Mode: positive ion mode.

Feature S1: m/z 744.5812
83.0827 (7), 85.1012 (9, C6H13+), 89.0594 (31, C4H9O2+), 97.0994 (6, C7H13+), 133.0858 (45, C6H13O3+), 175.1008 (5), 177.1123 (34, C8H17O4+), 184.0757 (8, C12H10NO+), 221.1438 (6), 225.2560 (15, C16H33+), 265.1703 (8), 313.3147 (8), 441.3008 (5, C21H45O9+), 507.4305 (6, C28H59O7+), 531.2416 (5), 727.5653 (38, C38H79O12+ loss of NH3), 728.5623 (11), 744.5854 (100, C38H82NO12+ precursor)
Interpretation: Ion formula probably C38H82NO12+. Estimated probability 0.58. Eluted at 296 s.

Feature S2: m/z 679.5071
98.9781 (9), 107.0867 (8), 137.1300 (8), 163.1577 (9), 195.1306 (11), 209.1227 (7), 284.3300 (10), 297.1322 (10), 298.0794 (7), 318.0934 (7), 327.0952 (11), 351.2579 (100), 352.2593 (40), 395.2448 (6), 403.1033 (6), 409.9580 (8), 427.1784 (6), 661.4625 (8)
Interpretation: Ion formula probably C38H72NaO8+. This ion alone may not settle the call. Much of the strong signal is not assigned to this ion. Eluted at 253 s.

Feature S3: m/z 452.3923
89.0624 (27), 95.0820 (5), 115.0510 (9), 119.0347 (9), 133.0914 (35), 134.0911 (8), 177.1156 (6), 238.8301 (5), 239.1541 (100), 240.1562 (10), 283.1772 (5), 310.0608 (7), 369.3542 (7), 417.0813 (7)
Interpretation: Ion formula probably C24H54NO6+. A better scan would help confirm this. Much of the strong signal is not assigned to this ion. Eluted at 277 s.

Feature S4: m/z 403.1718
93.0619 (7), 119.0485 (13, C8H7O+), 131.0490 (11, C9H7O+), 146.0762 (8), 147.0429 (12, C9H7O2+), 147.0753 (10), 152.0783 (8), 162.0678 (11), 163.0750 (24, C10H11O2+), 164.0799 (7), 166.0616 (9), 168.0723 (20), 169.0933 (7), 174.0648 (6), 178.0982 (24), 181.0887 (30), 194.0990 (35), 209.1188 (100, C12H17O3+)
Interpretation: Ion formula probably C22H27O7+. Estimated probability 0.53. Eluted at 172 s.

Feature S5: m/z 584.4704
89.0594 (72, C4H9O2+), 98.0577 (11), 117.0564 (12, C5H9O3+), 133.0832 (68), 150.0647 (9), 159.8795 (8), 164.1576 (19), 177.1096 (34), 195.1162 (8, C15H15+), 221.1332 (13, C17H17+), 253.1630 (8, C11H25O6+), 272.9846 (8), 283.1755 (32, C12H27O7+), 305.2772 (9), 371.2261 (100, C16H35O9+), 483.9358 (6), 506.2547 (12), 584.4676 (25, C30H66NO9+ precursor)
Interpretation: Tentatively CCCCCCCCCCCCCCOCCOCCOCCOCCOCCOCCOCCOCCO or a related isomer (C30H62O9, [M+NH4]+). Class: Organooxygen compounds. Estimated probability 0.54. Eluted at 275 s.
Candidates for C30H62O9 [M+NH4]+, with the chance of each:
54% CCCCCCCCCCCCCCOCCOCCOCCOCCOCCOCCOCCOCCO
46% other

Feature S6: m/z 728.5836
89.0602 (88), 131.0021 (27), 133.0825 (100), 135.1108 (28), 147.0471 (24), 151.1132 (27, C10H15O+), 169.1954 (29, C12H25+), 177.1131 (93), 221.1403 (39), 265.1611 (36, C19H21O+), 309.1970 (39), 341.3517 (35), 385.3649 (52, C24H49O3+), 517.4459 (32), 570.5238 (31), 667.5523 (25), 711.5635 (77, C38H79O11+ loss of NH3), 712.5914 (39)
Interpretation: Ion formula probably C38H82NO11+. A better scan would help confirm this. Estimated probability 0.72. Eluted at 320 s.

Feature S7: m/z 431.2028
107.0494 (7, C7H7O+), 111.0792 (7, C7H11O+), 131.0446 (12), 147.0460 (19, C9H7O2+), 155.0317 (8), 163.0763 (14, C10H11O2+), 164.0779 (7), 168.0757 (10), 178.1010 (72), 179.0643 (11), 181.0684 (8), 181.0866 (19, C10H13O3+), 182.0884 (11), 194.0950 (38), 209.1167 (100, C12H17O3+), 210.1254 (13), 251.1300 (7, C14H19O4+), 360.2957 (7)
Interpretation: Ion formula probably C24H31O7+. Estimated probability 0.80. Eluted at 196 s.

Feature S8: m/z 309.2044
79.0555 (35, C6H7+), 81.0703 (47, C6H9+), 91.0537 (29, C7H7+), 95.0496 (24, C6H7O+), 95.0854 (55, C7H11+), 105.0439 (23), 107.0489 (54, C7H7O+), 117.0688 (53, C9H9+), 119.0852 (46, C9H11+), 121.0637 (36, C8H9O+), 131.0857 (22, C10H11+), 145.1004 (32, C11H13+), 169.1019 (23, C13H13+), 237.1515 (28), 245.1910 (24, C17H25O+ loss of CH2O2 + H2O), 249.1461 (28, C15H21O3+ loss of C3H8O), 273.1833 (74, C18H25O2+ loss of 2 H2O), 291.1962 (100, C18H27O3+ loss of H2O)
Interpretation: Ion formula probably C18H29O4+. Estimated probability 0.80. Eluted at 187 s.

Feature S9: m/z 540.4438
87.0463 (4), 88.8632 (3), 89.0573 (20), 133.0842 (37), 134.0871 (7), 177.1097 (23), 178.1131 (3), 179.1251 (3), 202.0421 (3), 221.1333 (11), 239.1496 (9, C10H23O6+), 265.1556 (3), 283.1782 (3), 311.1671 (3), 327.1593 (3), 327.1984 (100, C14H31O8+), 328.2049 (13), 540.4392 (9)
Interpretation: Tentatively CCCCCCCCCCCCCCOCCOCCOCCOCCOCCOCCOCCO or a related isomer (C28H58O8, [M+NH4]+). Class: Organooxygen compounds. Estimated probability 0.55. Eluted at 275 s.
Candidates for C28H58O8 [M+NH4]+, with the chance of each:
55% CCCCCCCCCCCCCCOCCOCCOCCOCCOCCOCCOCCO
45% other

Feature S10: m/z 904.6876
85.1002 (24, C6H13+), 87.0427 (13, C4H7O2+), 89.0593 (48, C4H9O2+), 131.0744 (11), 133.0860 (100, C6H13O3+), 161.1209 (11), 168.9642 (13), 177.1138 (17, C8H17O4+), 221.1372 (20, C10H21O5+), 282.2823 (11, C18H36NO+), 309.1905 (11, C14H29O7+), 310.3137 (18, C20H40NO+), 358.0509 (10), 488.1889 (12), 517.4510 (14), 566.5720 (13), 887.6666 (24, C46H95O15+ loss of NH3), 888.6697 (28, C45H94NO15+ loss of CH4)
Interpretation: Ion formula probably C46H98NO15+. Estimated probability 0.56. Eluted at 316 s.

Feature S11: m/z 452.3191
83.0469 (18), 89.0589 (15, C4H9O2+), 101.0578 (7, C5H9O2+), 101.0956 (9, C6H13O+), 107.0702 (11, C4H11O3+), 111.0420 (30), 113.0573 (14), 127.0743 (10, C7H11O2+), 145.1216 (35, C8H17O2+), 155.0699 (100, C8H11O3+), 156.0724 (12), 157.0854 (29, C8H13O3+), 163.1334 (54, C8H19O3+), 173.0796 (16, C8H13O4+), 217.1131 (19), 255.1593 (28), 261.1344 (14), 317.1945 (52)
Interpretation: Tentatively Bis[2-(2-butoxyethoxy)ethyl] hexandioate, CCCCOCCOCCOC(=O)CCCCC(=O)OCCOCCOCCCC (C22H42O8, [M+NH4]+). Estimated probability 0.70. Eluted at 234 s.
Candidates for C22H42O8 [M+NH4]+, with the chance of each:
70% Bis[2-(2-butoxyethoxy)ethyl] hexandioate, CCCCOCCOCCOC(=O)CCCCC(=O)OCCOCCOCCCC
7% bis[2-[2-(2-methylpropoxy)ethoxy]ethyl] hexanedioate, CC(C)COCCOCCOC(=O)CCCCC(=O)OCCOCCOCC(C)C
3% bis[2-(2-butoxyethoxy)ethyl] 3-methylpentanedioate, CCCCOCCOCCOC(=O)CC(C)CC(=O)OCCOCCOCCCC
20% other

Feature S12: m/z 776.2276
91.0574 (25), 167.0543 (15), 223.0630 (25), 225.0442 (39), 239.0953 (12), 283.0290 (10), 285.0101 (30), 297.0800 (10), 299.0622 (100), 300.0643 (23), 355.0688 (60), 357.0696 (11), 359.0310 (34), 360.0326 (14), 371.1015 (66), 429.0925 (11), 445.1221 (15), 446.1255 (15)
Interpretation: Likely siloxane background ion. Estimated probability 0.95. Eluted at 343 s.

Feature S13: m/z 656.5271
89.0588 (37), 97.1014 (14, C7H13+), 131.0702 (8, C6H11O3+), 133.0868 (31), 177.1131 (37), 199.1262 (8), 283.1869 (9), 284.1515 (9, C14H22NO5+), 292.1144 (9), 313.3141 (11), 347.1147 (11), 357.3376 (14, C22H45O3+), 415.2566 (20), 467.2618 (8), 483.5450 (11), 595.4813 (13), 639.5051 (100, C41H67O5+ loss of NH3), 643.8411 (8)
Interpretation: Ion formula probably C41H70NO5+. A better scan would help confirm this. Estimated probability 0.75. Eluted at 298 s.

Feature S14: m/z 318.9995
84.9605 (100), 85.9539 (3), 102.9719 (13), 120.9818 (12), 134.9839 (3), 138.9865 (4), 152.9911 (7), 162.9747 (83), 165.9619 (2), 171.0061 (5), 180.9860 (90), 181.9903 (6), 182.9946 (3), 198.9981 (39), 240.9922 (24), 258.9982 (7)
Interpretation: Likely inorganic or metal-containing ion. Estimated probability 0.80. Eluted at 477 s.

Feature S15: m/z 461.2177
81.0158 (4), 116.0061 (4), 119.0477 (18, C8H7O+), 120.0508 (6), 133.0957 (4), 147.0447 (100, C9H7O2+), 175.0356 (3), 179.0747 (40), 249.1121 (22, C14H17O4+), 250.1181 (4), 263.1235 (7), 267.1262 (6), 277.1349 (6), 298.1731 (4), 351.1765 (15, C19H27O6+), 356.0580 (3), 403.0699 (5), 433.1096 (5)
Interpretation: Ion formula probably C25H33O8+. Estimated probability 0.53. Eluted at 213 s.

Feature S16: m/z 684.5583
85.1019 (4, C6H13+), 87.0434 (7, C4H7O2+), 89.0602 (35), 111.1166 (7, C8H15+), 117.0939 (5), 127.1482 (4, C9H19+), 133.0868 (40), 135.1074 (5), 177.1132 (29), 221.1343 (4, C17H17+), 265.1614 (5), 341.3463 (10), 385.3632 (11), 415.2555 (15, C18H39O10+), 623.5280 (5), 667.5410 (57, C36H75O10+ loss of NH3), 668.5444 (17), 684.5673 (100, C36H78NO10+ precursor)
Interpretation: Tentatively CCCCCCCCCCCCCCCCCCOCCOCCOCCOCCOCCOCCOCCOCCOCCO or a related isomer (C36H74O10, [M+NH4]+). Estimated probability 0.51. Eluted at 320 s.
Candidates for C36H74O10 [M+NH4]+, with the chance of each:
41% CCCCCCCCCCCCCCCCCCOCCOCCOCCOCCOCCOCCOCCOCCOCCO
59% other

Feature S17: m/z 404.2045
119.0481 (8, C8H7O+), 147.0442 (6, C9H7O2+), 147.0847 (10), 148.0548 (4), 162.0668 (4), 163.0754 (14, C10H11O2+), 166.0633 (11), 167.0723 (4), 168.0772 (14), 177.0931 (5, C11H13O2+), 178.0984 (35), 179.0694 (17, C10H11O3+), 179.1054 (4), 181.0859 (25, C10H13O3+), 182.0923 (9), 194.0939 (26), 209.1172 (100, C12H17O3+), 210.1224 (18)
Interpretation: Tentatively COc1cc(C=CC=O)ccc1OC(C)Cc1cc(OC)c(OC)c(OC)c1 (C22H26O6, [M+NH4]+). Estimated probability 0.55. Eluted at 206 s.
Candidates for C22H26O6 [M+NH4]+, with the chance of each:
55% COc1cc(C=CC=O)ccc1OC(C)Cc1cc(OC)c(OC)c(OC)c1
22% C=CCc1cc2c(cc1OC(C)Cc1cc(OC)c(OC)c(OC)c1)OCO2
23% other

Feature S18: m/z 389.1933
131.0483 (13, C9H7O+), 135.0830 (21), 137.0585 (11, C8H9O2+), 147.0439 (18, C9H7O2+), 149.0581 (13, C9H9O2+), 151.0770 (18, C9H11O2+), 153.0526 (11), 154.0621 (20), 162.0678 (11), 163.0751 (14, C10H11O2+), 165.0534 (11, C9H9O3+), 168.0765 (32), 178.0992 (33), 179.0727 (15), 180.0726 (16), 181.0865 (52, C10H13O3+), 194.0950 (45), 209.1172 (100, C12H17O3+)
Interpretation: C22H29O6+; most likely C22H28O6 as [M+H]+. No structure assigned. Estimated probability 0.87. Eluted at 191 s.
Candidates, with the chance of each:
46% COc1cc(C=CCO)ccc1OC(C)Cc1cc(OC)c(OC)c(OC)c1 as [M+H]+
15% COc1cc(C(O)C(C)O)ccc1OC(C)Cc1cc(OC)c(OC)c(OC)c1 as [M+H-H2O]+
3% CC=Cc1ccc(OC(C)C(O)c2cc(OC)c(OC)c(OC)c2)c(OC)c1 as [M+H]+
3% C=CCc1cc(O)c(OC(C)Cc2cc(OC)c(OC)c(OC)c2)c(OC)c1 as [M+H]+ (in silico)
33% other

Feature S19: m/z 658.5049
89.0608 (59, C4H9O2+), 130.0492 (8), 131.0688 (10, C6H11O3+), 133.0844 (59, C6H13O3+), 175.0972 (13, C8H15O4+), 177.1081 (33), 195.1011 (9, C11H15O3+), 205.1050 (8, C9H17O5+), 209.1201 (23), 210.1142 (11, C11H16NO3+), 215.1574 (8), 305.0766 (7), 315.2824 (7), 415.2527 (30, C18H39O10+), 459.2772 (100, C20H43O11+), 460.2770 (10, C19H42NO11+), 641.5115 (12), 658.5093 (98, C33H72NO11+ precursor)
Interpretation: Ion formula probably C33H72NO11+. Class: Organooxygen compounds. Estimated probability 0.78. Eluted at 262 s.

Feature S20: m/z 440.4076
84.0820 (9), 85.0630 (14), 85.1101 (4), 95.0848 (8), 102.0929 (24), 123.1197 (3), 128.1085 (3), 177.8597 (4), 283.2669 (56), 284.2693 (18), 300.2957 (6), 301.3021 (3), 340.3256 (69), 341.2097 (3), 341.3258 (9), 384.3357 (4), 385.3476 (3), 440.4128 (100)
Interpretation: C27H54NO3+; most likely C27H53NO3 as [M+H]+. No structure assigned. Eluted at 246 s.

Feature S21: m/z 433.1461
79.0223 (8), 99.0471 (8), 107.0516 (14), 142.0827 (8), 145.0680 (9), 183.0276 (20, C8H7O5+), 193.0899 (7), 214.8785 (10), 355.0630 (7), 357.0711 (11), 371.1993 (8), 374.0650 (7), 375.1182 (9), 385.0893 (15, C20H17O8+ loss of C2H8O), 403.0053 (9), 403.1016 (100, C20H19O9+ loss of C2H6), 418.1296 (17), 419.1246 (19)
Interpretation: Ion formula probably C22H25O9+. Class: Flavonoids. Estimated probability 0.66. Eluted at 201 s.

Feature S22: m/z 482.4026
89.0599 (14), 90.0627 (8), 103.0546 (13, C8H7+), 131.0480 (12, C9H7O+), 133.0852 (28), 163.0726 (5), 169.0703 (8, C5H13O6+), 177.1127 (14), 194.0935 (4), 195.1208 (14, C8H19O5+), 239.1438 (8), 249.1901 (4), 283.0897 (5), 283.1735 (100, C12H27O7+), 284.1276 (5), 297.1154 (8), 325.1382 (7), 465.3738 (4)
Interpretation: C25H56NO7+; most likely C25H52O7 as [M+NH4]+. No structure assigned. Estimated probability 0.89. Eluted at 266 s.
Candidates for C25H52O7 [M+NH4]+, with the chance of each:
22% CCCCCCCCCCCCCOCCOCCOCCOCCOCCOCCO
10% CCCCCCCCCCCC(C)OCCOCCOCCOCCOCCOCCO (in silico)
68% other

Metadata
Acquired on: Maxis II HD Bruker q-TOF
Material: [4-(1-acetyloxyprop-2-enyl)-2-methoxyphenyl] 2-methylpropanoate
Run type: standard
Study: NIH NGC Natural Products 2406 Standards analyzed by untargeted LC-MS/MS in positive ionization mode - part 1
